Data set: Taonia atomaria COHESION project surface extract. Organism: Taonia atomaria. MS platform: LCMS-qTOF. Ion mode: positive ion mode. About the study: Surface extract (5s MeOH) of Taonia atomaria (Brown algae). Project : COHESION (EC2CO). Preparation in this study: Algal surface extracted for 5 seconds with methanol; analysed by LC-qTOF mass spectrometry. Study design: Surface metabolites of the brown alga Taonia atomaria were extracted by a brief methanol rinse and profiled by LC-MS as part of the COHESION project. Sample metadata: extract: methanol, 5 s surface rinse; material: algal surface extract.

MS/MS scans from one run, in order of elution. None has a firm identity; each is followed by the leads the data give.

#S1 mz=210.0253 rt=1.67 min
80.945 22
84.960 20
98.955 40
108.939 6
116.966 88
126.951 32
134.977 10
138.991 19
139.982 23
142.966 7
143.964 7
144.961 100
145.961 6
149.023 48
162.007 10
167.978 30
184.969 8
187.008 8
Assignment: Likely inorganic or metal-containing ion.

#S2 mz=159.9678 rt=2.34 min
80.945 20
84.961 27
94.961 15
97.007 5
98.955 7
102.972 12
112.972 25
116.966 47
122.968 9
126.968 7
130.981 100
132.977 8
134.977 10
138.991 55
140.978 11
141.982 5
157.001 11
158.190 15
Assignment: Likely inorganic or metal-containing ion.

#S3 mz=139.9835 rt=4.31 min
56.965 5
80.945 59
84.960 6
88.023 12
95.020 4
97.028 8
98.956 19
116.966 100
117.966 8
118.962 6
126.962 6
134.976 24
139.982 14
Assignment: Likely inorganic or metal-containing ion.

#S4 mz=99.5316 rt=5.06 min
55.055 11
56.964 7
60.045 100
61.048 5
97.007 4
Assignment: No confident match or formula.

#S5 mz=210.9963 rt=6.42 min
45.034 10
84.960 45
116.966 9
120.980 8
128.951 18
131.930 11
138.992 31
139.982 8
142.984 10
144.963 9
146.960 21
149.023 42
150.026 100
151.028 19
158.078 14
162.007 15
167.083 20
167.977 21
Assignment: No annotation.

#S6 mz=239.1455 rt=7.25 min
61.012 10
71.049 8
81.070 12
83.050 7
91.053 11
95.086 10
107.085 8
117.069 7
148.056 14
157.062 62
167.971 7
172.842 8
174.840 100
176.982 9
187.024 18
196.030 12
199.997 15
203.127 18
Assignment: Mass differences fit 2 H2O to 203.127. Small ions: 107.085 C8H11+, 95.086 C7H11+, 83.050 C5H7O+, 81.070 C6H9+.

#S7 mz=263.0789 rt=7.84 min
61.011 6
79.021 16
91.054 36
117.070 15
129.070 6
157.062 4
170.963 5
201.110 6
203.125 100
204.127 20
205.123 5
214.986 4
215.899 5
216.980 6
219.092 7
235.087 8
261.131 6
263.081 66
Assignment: Small ions: 129.070 C10H9+, 117.070 C9H9+, 91.054 C7H7+. Often a marker: 91.054 (benzyl or tropylium); isomers are possible.

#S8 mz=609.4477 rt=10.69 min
81.070 15 C6H9+
91.054 17 C7H7+
93.070 18 C7H9+
95.086 16 C7H11+
105.070 16 C8H9+
121.101 18 C9H13+
133.101 20 C10H13+
135.116 23 C10H15+
149.132 16 C11H17+
159.116 21 C12H15+
161.132 43 C12H17+
173.132 17 C13H17+
175.148 36 C13H19+
241.195 37 C18H25+
259.205 48 C18H27O+
333.242 100 C21H33O3+
334.246 17
609.453 19 precursor
Assignment: Best ion formula, uncertain: C39H61O5+.

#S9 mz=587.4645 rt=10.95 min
81.070 18 C6H9+
89.060 42
121.101 15 C9H13+
133.086 63
135.118 16
161.132 43 C12H17+
175.148 16 C13H19+
177.113 37
187.148 16 C14H19+
196.963 49
198.961 37
241.196 42 C18H25+
259.206 67 C18H27O+
272.972 29
311.259 100 C19H35O3+
312.260 19
333.242 38 C21H33O3+
587.468 16 precursor
Assignment: C37H63O5+; most likely C37H62O5 as [M+H]+. No structure assigned. Class: Glycerolipids.

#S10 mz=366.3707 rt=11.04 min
57.070 100 C4H9+
69.070 35 C5H9+
71.086 35 C5H11+
83.085 24 C6H11+
85.101 28 C6H13+
95.086 31 C7H11+
97.102 21 C7H13+
109.101 25 C8H13+
111.116 21 C8H15+
121.101 18 C9H13+
123.117 14 C9H15+
135.117 23 C10H15+
147.117 28 C11H15+
149.132 17 C11H17+
161.131 21
309.277 27
323.295 32
364.357 25
Assignment: Best ion formula, uncertain: C24H48NO+.

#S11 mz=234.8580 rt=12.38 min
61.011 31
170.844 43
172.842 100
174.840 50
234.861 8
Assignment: Likely inorganic or metal-containing ion.

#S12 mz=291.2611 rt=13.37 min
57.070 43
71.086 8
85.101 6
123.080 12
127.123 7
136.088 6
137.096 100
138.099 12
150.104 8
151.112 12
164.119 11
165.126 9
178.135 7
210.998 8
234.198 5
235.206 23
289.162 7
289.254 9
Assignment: Small ions: 85.101 C6H13+, 71.086 C5H11+, 57.070 C4H9+.

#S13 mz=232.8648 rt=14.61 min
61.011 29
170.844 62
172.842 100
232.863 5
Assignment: Likely inorganic or metal-containing ion.

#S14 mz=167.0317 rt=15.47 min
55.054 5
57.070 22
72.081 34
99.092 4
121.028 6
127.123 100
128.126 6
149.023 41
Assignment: Best ion formula, uncertain: C8H7O4+. This ion alone may not settle the call. Much of the strong signal is not assigned to this ion.
